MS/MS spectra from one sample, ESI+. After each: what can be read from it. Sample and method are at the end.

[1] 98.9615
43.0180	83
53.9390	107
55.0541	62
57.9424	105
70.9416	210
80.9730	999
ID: Likely inorganic or metal-containing ion.

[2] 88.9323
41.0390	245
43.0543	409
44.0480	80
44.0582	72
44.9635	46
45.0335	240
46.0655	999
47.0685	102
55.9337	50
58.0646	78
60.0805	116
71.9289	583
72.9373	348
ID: Likely iron adduct ion: FeHO2+.

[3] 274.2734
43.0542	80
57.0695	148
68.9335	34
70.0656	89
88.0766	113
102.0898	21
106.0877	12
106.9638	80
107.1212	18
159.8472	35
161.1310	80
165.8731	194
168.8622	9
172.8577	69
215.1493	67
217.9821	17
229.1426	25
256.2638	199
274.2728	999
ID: [M+H]+ of C16H35NO2; a weak lead is Lauryldiethanolamine, CCCCCCCCCCCCN(CCO)CCO or something close to it.

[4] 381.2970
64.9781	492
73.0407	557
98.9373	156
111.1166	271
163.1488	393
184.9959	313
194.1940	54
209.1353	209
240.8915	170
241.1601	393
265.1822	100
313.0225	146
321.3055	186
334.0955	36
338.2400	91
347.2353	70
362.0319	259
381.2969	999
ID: Low-mass fragments fit 163.1488 C12H19+, 111.1166 C8H15+.

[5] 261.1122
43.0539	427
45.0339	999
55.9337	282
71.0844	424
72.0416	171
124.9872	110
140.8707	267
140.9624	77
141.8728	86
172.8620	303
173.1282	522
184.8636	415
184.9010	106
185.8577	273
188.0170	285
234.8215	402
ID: Ion formula probably C15H17O4+.

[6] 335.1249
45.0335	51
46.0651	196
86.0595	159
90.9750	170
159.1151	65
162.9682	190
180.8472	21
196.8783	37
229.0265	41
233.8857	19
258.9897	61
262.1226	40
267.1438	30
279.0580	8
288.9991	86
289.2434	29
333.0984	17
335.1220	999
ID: Low-mass fragments fit 86.0595 C4H8NO+, 46.0651 C2H8N+, 45.0335 C2H5O+.

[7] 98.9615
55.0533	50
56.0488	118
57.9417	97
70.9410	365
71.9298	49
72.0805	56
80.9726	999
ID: Likely inorganic or metal-containing ion.

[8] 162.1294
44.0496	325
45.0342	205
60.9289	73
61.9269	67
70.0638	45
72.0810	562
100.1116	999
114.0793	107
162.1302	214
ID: Low-mass fragments fit 100.1116 C6H14N+, 72.0810 C4H10N+, 44.0496 C2H6N+.

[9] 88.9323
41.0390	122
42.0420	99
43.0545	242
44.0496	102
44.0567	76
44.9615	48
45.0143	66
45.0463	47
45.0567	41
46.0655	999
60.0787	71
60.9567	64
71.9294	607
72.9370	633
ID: Likely iron adduct ion: FeHO2+.

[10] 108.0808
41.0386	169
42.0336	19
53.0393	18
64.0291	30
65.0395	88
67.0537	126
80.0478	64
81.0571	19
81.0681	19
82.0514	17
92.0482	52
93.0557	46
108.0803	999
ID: Ion formula probably C7H10N+. This spectrum alone may not be enough to confirm it.
Assigned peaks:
- m/z 108.0803 C7H10N+ precursor
- m/z 67.0537 C5H7+ (loss of C2H3N)
- m/z 53.0393 C4H5+ (loss of C3H5N)
- m/z 42.0336 C2H4N+ (loss of C5H6)
- m/z 41.0386 C3H5+ (loss of C4H5N)

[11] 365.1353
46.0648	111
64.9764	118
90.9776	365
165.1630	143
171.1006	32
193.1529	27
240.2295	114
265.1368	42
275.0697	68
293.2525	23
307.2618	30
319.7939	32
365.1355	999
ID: Ion formula probably C20H22NaO5+.

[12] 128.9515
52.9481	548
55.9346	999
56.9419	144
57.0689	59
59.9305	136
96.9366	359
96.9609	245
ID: Likely inorganic or metal-containing ion.

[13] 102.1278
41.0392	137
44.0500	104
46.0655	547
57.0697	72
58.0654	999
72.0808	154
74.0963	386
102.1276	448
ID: [M+H]+ of C6H15N, probably Triethylamine, CCN(CC)CC.
Assigned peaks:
- m/z 102.1276 C6H16N+ precursor
- m/z 74.0963 C4H12N+ (loss of C2H4)
- m/z 72.0808 C4H10N+ (loss of C2H6)
- m/z 58.0654 C3H8N+ (loss of C3H8)
- m/z 57.0697 C4H9+ (loss of C2H7N)
- m/z 46.0655 C2H8N+ (loss of C4H8)
- m/z 44.0500 C2H6N+ (loss of C4H10)
- m/z 41.0392 C3H5+ (loss of C3H11N)
Structure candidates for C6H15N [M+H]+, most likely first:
- Triethylamine, CCN(CC)CC 80%
- something else 20%

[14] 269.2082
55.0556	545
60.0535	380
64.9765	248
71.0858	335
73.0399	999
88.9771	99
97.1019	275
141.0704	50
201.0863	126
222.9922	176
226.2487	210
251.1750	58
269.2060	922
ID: Low-mass fragments fit 71.0858 C5H11+.

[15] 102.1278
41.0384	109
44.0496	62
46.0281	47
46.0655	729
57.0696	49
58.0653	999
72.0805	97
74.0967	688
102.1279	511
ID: [M+H]+ of C6H15N, probably Triethylamine, CCN(CC)CC. Likely class: Organonitrogen compounds.
Assigned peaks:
- m/z 102.1279 C6H16N+ precursor
- m/z 74.0967 C4H12N+ (loss of C2H4)
- m/z 72.0805 C4H10N+ (loss of C2H6)
- m/z 58.0653 C3H8N+ (loss of C3H8)
- m/z 57.0696 C4H9+ (loss of C2H7N)
- m/z 46.0655 C2H8N+ (loss of C4H8)
- m/z 44.0496 C2H6N+ (loss of C4H10)
- m/z 41.0384 C3H5+ (loss of C3H11N)
Structure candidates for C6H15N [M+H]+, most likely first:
- Triethylamine, CCN(CC)CC 80%
- something else 20%

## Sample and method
Organism or sample type: Homo sapiens
Instrument: 6545 Q-TOF LC/MS
Project: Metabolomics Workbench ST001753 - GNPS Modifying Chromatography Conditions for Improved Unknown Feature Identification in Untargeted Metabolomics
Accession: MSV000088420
